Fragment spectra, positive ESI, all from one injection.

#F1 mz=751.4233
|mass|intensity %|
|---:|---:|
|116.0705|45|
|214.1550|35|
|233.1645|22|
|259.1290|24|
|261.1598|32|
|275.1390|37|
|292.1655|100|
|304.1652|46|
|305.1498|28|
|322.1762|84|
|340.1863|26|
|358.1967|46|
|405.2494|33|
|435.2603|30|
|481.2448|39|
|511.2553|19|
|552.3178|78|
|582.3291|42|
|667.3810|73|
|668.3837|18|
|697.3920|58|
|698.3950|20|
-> Losses from the precursor: 3 H2O to 697.3920. Small ions: 116.0705 C5H10NO2+. Formula: undetermined. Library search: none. Retention 204 s.

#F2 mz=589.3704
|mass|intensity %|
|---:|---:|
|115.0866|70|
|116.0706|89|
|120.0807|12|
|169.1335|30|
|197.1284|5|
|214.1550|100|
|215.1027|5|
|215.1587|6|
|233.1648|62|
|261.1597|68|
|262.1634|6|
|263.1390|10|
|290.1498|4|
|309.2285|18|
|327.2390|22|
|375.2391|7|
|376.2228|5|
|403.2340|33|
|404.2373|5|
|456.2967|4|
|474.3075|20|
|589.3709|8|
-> Tentatively CC(C)CC(NC(=O)C(CCCN)NC(=O)C(N)C(C)C)C(=O)NC(Cc1ccccc1)C(=O)N1CCCC1C(=O)O or a related isomer (C30H48N6O6, [M+H]+). Likely class: Polypeptides. (p = 0.52). Retention 216 s.
Ranked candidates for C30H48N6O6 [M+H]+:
  CC(C)CC(NC(=O)C(CCCN)NC(=O)C(N)C(C)C)C(=O)NC(Cc1ccccc1)C(=O)N1CCCC1C(=O)O 0.16
  other 0.84
Peak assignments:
  589.3709 = precursor
  474.3075 = C25H40N5O4+
  456.2967 = C25H38N5O3+
  403.2340 = C21H31N4O4+
  376.2228 = C20H30N3O4+
  375.2391 = C20H31N4O3+
  327.2390 = C16H31N4O3+
  290.1498 = C15H20N3O3+
  263.1390 = C14H19N2O3+
  261.1597 = C15H21N2O2+
  233.1648 = C14H21N2O+
  215.1027 = C9H15N2O4+
  214.1550 = C10H20N3O2+
  197.1284 = C10H17N2O2+
  169.1335 = C9H17N2O+
  120.0807 = C8H10N+
  116.0706 = C5H10NO2+
  115.0866 = C5H11N2O+

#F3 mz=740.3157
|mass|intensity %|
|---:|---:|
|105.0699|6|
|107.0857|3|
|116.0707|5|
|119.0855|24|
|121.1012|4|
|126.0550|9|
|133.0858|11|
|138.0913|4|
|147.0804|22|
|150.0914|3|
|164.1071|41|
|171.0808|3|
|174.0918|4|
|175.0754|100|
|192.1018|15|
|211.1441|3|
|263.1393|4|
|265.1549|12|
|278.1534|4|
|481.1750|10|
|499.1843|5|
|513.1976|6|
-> Small ions: 164.1071 C10H14NO+, 133.0858 C6H13O3+, 126.0550 C6H8NO2+, 119.0855 C9H11+, 116.0707 C5H10NO2+, 105.0699 C8H9+. Tentative formulas, best first: C39H47N3NaO10+ (score 0.09, explains 100%). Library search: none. Retention 213 s.

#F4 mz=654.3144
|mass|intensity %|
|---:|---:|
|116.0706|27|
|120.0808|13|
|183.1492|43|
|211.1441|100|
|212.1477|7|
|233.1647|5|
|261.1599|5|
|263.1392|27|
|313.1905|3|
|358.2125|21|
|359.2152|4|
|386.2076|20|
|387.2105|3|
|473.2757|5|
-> Small ions: 120.0808 C8H10N+, 116.0706 C5H10NO2+. Formula: undetermined. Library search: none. Retention 217 s.

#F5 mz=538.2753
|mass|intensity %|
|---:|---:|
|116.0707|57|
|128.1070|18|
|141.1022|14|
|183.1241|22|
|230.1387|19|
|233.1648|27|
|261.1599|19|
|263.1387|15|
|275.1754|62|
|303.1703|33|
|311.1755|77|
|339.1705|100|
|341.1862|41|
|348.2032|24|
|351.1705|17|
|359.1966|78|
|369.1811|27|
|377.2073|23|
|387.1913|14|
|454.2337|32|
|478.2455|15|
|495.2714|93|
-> Ion formula probably C26H40N3O9+. (p = 0.56). Retention 219 s.
Peak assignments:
  495.2714 = C25H39N2O8+ (loss of HNCO)
  478.2455 = C25H36NO8+ (loss of CH4N2O)
  454.2337 = C25H32N3O5+ (loss of CH8O4)
  387.1913 = C21H27N2O5+
  377.2073 = C20H29N2O5+
  359.1966 = C20H27N2O4+
  348.2032 = C16H30NO7+
  341.1862 = C20H25N2O3+
  311.1755 = C19H23N2O2+
  303.1703 = C17H23N2O3+
  275.1754 = C16H23N2O2+
  263.1387 = C14H19N2O3+
  261.1599 = C15H21N2O2+
  233.1648 = C14H21N2O+
  230.1387 = C11H20NO4+
  141.1022 = C7H13N2O+
  128.1070 = C7H14NO+
  116.0707 = C5H10NO2+

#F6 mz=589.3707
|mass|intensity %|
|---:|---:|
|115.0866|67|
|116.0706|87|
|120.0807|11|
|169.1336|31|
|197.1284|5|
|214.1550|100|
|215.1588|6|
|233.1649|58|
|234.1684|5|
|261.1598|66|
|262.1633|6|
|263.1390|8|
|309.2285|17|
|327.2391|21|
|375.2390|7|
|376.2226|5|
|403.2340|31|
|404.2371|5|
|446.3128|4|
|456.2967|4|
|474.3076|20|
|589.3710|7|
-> Tentatively CC(C)CC(NC(=O)C(CCCN)NC(=O)C(N)C(C)C)C(=O)NC(Cc1ccccc1)C(=O)N1CCCC1C(=O)O or a related isomer (C30H48N6O6, [M+H]+). Likely class: Polypeptides. (p = 0.52). Retention 210 s.
Ranked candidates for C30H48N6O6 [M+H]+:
  CC(C)CC(NC(=O)C(CCCN)NC(=O)C(N)C(C)C)C(=O)NC(Cc1ccccc1)C(=O)N1CCCC1C(=O)O 0.16
  other 0.84
Peak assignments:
  589.3710 = precursor
  474.3076 = C25H40N5O4+
  456.2967 = C25H38N5O3+
  446.3128 = C24H40N5O3+
  403.2340 = C21H31N4O4+
  376.2226 = C20H30N3O4+
  375.2390 = C20H31N4O3+
  327.2391 = C16H31N4O3+
  263.1390 = C14H19N2O3+
  261.1598 = C15H21N2O2+
  233.1649 = C14H21N2O+
  214.1550 = C10H20N3O2+
  197.1284 = C10H17N2O2+
  169.1336 = C9H17N2O+
  120.0807 = C8H10N+
  116.0706 = C5H10NO2+
  115.0866 = C5H11N2O+

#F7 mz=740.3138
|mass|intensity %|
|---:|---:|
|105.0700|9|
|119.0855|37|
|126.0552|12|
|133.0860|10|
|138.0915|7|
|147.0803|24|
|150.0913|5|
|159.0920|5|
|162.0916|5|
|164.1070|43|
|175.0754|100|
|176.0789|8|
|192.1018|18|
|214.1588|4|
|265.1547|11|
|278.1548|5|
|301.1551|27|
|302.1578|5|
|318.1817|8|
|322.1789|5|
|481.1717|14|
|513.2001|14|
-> Small ions: 164.1070 C10H14NO+, 150.0913 C9H12NO+, 138.0915 C8H12NO+, 133.0860 C6H13O3+, 126.0552 C6H8NO2+, 119.0855 C9H11+, 105.0700 C8H9+. Formula: undetermined. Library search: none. Retention 207 s.

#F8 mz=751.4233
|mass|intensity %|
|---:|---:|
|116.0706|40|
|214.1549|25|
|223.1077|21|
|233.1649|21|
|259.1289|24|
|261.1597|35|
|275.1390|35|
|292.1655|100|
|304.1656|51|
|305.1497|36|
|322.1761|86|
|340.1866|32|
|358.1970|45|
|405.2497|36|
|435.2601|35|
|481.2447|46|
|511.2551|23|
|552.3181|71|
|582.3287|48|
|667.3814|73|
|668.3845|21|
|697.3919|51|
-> Losses from the precursor: 3 H2O to 697.3919. Small ions: 116.0706 C5H10NO2+. Formula: undetermined. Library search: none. Retention 210 s.

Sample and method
Species: Brevibacillus sp. BC25
Acquired on: Q Exactive
Preparation in this study: Culture supernatant dried, extracted with methanol:water 1:1; reverse phase C18 LC-MS/MS on Q Exactive, positive electrospray ionization.
Study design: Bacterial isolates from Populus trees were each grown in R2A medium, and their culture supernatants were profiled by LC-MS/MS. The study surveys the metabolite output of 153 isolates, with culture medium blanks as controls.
Medium: R2A
Method: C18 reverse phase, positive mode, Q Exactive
Extract: methanol-water (1:1)
Strain: Brevibacillus sp. BC25
Material: culture supernatant
Data set: Populus trees 153 microbial isolates
